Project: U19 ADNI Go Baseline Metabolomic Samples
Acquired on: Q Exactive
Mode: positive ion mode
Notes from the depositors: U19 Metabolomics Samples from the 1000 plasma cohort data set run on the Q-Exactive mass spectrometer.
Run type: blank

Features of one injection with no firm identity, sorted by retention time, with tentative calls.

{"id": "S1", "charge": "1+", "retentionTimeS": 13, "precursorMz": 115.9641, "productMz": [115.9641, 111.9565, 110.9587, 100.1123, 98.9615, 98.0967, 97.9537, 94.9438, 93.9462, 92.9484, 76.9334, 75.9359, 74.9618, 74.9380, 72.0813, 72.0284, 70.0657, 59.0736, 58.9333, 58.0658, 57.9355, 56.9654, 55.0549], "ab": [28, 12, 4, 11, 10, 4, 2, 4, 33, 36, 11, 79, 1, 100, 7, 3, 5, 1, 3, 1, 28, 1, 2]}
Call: Reads as inorganic or metal-containing ion.

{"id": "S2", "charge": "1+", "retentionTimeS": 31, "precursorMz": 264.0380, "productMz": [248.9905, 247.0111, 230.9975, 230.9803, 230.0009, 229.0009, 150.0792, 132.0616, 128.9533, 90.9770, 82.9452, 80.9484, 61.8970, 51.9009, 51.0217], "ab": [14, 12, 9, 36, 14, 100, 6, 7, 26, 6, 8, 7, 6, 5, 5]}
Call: Precursor loses NH3 to 247.0111, H2O + NH3 to 229.0009.

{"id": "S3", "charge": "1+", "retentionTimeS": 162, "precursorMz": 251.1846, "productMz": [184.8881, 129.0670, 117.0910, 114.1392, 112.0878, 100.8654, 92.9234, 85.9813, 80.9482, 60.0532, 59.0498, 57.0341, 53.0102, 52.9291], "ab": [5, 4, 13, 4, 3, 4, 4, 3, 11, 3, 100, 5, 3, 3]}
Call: [M+H]+ of C12H26O5; best candidate, uncertain: Tetrapropylene glycol, CC(O)COC(C)COC(C)COC(C)CO.
Fragment ions: 57.0341 = C3H5O+ | 59.0498 = C3H7O+ | 117.0910 = C6H13O2+
Possible structures for C12H26O5 [M+H]+ (probability): Tetrapropylene glycol, CC(O)COC(C)COC(C)COC(C)CO, p=0.50 | CC(O)COC(C)COCC(C)OCC(C)O, p=0.05 | 1-[2-[2-(2-hydroxypropoxy)propoxy]propoxy]propan-2-ol, CC(O)COCC(C)OCC(C)OCC(C)O, p=0.05 | CC(O)COCC(C)OC(C)COCC(C)O, p=0.05 | none of these, p=0.35

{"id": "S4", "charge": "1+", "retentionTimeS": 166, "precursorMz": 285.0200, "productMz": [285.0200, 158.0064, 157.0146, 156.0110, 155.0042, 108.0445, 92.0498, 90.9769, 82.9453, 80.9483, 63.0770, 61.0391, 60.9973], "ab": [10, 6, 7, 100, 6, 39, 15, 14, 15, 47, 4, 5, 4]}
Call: Likely Sulfachloropyridazine, Nc1ccc(S(=O)(=O)Nc2ccc(Cl)nn2)cc1 (C10H9ClN4O2S, [M+H]+).
Fragment ions: 92.0498 = C6H6N+ (*c1ccc(N)cc1) | 108.0445 = C6H6NO+ | 156.0110 = C6H6NO2S+ (*S(=O)(=O)c1ccc(N)cc1) | 285.0200 = C10H10ClN4O2S+ (precursor)
Possible structures for C10H9ClN4O2S [M+H]+ (probability): Sulfachloropyridazine, Nc1ccc(S(=O)(=O)Nc2ccc(Cl)nn2)cc1, p=0.86 | Sulfaclozine, Nc1ccc(S(=O)(=O)Nc2cncc(Cl)n2)cc1, p=0.04 | none of these, p=0.10

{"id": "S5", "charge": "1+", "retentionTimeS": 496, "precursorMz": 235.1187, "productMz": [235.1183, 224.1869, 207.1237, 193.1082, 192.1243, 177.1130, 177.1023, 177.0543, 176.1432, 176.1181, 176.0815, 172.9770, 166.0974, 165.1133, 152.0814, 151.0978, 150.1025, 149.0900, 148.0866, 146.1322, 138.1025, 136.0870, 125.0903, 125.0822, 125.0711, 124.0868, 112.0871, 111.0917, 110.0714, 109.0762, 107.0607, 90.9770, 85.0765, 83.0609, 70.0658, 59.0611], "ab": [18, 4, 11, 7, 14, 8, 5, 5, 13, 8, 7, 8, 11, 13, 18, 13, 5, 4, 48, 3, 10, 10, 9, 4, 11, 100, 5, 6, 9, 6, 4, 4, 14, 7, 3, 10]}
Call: Best ion formula, uncertain: C11H15N4O2+.
Fragment ions: 59.0611 = C2H7N2+ | 83.0609 = C4H7N2+ | 85.0765 = C4H9N2+ | 107.0607 = C6H7N2+ | 109.0762 = C6H9N2+ | 110.0714 = C5H8N3+ | 111.0917 = C6H11N2+ | 112.0871 = C5H10N3+ | 124.0868 = C6H10N3+ | 125.0711 = C6H9N2O+ | 125.0822 = C5H9N4+ | 136.0870 = C7H10N3+ | 138.1025 = C7H12N3+ | 148.0866 = C8H10N3+ | 150.1025 = C8H12N3+ | 151.0978 = C7H11N4+ | 152.0814 = C7H10N3O+ | 165.1133 = C8H13N4+ | 166.0974 = C8H12N3O+ | 176.0815 = C9H10N3O+ | 176.1181 = C10H14N3+ | 177.1023 = C10H13N2O+ | 193.1082 = C9H13N4O+ | 207.1237 = C10H15N4O+ | 235.1183 = C11H15N4O2+ (precursor)

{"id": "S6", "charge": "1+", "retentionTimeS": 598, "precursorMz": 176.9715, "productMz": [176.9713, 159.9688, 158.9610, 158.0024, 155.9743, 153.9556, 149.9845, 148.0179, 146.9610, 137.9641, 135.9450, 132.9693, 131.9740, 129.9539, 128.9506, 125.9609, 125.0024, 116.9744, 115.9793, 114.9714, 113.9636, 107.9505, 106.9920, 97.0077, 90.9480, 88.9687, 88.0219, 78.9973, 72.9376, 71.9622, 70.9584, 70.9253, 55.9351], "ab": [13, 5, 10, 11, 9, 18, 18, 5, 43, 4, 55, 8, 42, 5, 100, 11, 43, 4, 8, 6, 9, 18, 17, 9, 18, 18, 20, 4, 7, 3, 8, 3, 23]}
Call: Reads as inorganic or metal-containing ion.
